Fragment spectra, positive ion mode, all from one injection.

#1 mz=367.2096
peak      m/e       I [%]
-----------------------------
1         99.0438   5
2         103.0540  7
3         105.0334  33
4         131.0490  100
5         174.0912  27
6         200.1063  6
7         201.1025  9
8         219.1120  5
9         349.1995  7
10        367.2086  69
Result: Tentative composition C18H32NaO6+. This scan alone may not settle the call. Confidence 0.58. RT = 259 s.
Fragment ions: 367.2086: C18H32NaO6+ precursor | 131.0490: C9H7O+ | 105.0334: C7H5O+ | 103.0540: C8H7+ | 99.0438: C5H7O2+

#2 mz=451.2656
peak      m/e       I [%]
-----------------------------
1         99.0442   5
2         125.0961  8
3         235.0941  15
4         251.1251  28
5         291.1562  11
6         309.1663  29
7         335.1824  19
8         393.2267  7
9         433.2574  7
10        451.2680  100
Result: C23H40NaO7+; most likely C23H40O7 as [M+Na]+. No structure assigned. This scan alone may not settle the call. Confidence 0.75. RT = 263 s.
Fragment ions: 451.2680: C23H40NaO7+ precursor | 335.1824: C17H28NaO5+ | 309.1663: C15H26NaO5+ | 291.1562: C15H24NaO4+ | 251.1251: C12H20NaO4+ | 235.0941: C11H16NaO4+ | 125.0961: C8H13O+ | 99.0442: C5H7O2+

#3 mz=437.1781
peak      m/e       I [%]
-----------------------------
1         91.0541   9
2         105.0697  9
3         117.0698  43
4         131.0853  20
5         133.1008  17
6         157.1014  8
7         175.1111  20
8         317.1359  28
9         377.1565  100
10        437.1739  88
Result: Precursor loses C2H4O2 to 377.1565. Small ions: 157.1014 C12H13+, 133.1008 C10H13+, 131.0853 C10H11+, 117.0698 C9H9+, 105.0697 C8H9+, 91.0541 C7H7+. Formula candidates: C20H30NaO9+ (score 0.37, explains 97%). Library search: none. RT = 268 s

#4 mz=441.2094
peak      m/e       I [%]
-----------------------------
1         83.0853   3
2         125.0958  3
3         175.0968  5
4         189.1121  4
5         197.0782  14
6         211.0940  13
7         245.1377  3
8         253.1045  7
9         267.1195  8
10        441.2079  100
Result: Tentative composition C20H34NaO9+. RT = 260 s.
Fragment ions: 441.2079: C20H34NaO9+ precursor | 267.1195: C12H20NaO5+ | 253.1045: C11H18NaO5+ | 245.1377: C12H21O5+ | 211.0940: C9H16NaO4+ | 197.0782: C8H14NaO4+ | 189.1121: C9H17O4+ | 175.0968: C8H15O4+ | 125.0958: C8H13O+ | 83.0853: C6H11+

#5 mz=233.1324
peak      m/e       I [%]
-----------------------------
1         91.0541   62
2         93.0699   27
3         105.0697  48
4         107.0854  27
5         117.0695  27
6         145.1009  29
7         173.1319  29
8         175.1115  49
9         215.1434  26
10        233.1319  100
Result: Ion formula C18H17+; adduct and structure open. This scan alone may not settle the call. Confidence 0.98. RT = 267 s.
Fragment ions: 233.1319: C18H17+ precursor | 145.1009: C11H13+ (loss of C7H4) | 117.0695: C9H9+ | 107.0854: C8H11+ | 105.0697: C8H9+ | 93.0699: C7H9+ | 91.0541: C7H7+

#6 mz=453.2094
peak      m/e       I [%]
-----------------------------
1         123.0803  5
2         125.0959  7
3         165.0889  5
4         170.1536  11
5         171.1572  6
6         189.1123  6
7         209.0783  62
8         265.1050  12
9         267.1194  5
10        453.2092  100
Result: C21H34NaO9+; most likely C21H34O9 as [M+Na]+. No structure assigned. Confidence 0.86. RT = 261 s.
Fragment ions: 453.2092: C21H34NaO9+ precursor | 267.1194: C12H20NaO5+ | 265.1050: C12H18NaO5+ | 209.0783: C9H14NaO4+ | 189.1123: C9H17O4+ | 165.0889: C8H14NaO2+ | 125.0959: C8H13O+ | 123.0803: C8H11O+

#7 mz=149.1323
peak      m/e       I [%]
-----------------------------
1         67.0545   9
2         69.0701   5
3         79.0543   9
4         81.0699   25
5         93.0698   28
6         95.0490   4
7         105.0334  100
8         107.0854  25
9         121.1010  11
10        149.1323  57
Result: Ion formula C11H17+; adduct and structure open. RT = 264 s

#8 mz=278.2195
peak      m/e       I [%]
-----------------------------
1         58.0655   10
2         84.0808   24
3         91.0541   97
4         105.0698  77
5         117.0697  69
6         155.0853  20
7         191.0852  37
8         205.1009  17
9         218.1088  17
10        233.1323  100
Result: Small ions: 84.0808 C5H10N+, 58.0655 C3H8N+. Possible markers: 84.0808 (lysine or pipecolate immonium). No formula scored well. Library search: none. RT = 264 s

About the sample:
Source given for the study: environmental samples
Instrument: Q Exactive
Method: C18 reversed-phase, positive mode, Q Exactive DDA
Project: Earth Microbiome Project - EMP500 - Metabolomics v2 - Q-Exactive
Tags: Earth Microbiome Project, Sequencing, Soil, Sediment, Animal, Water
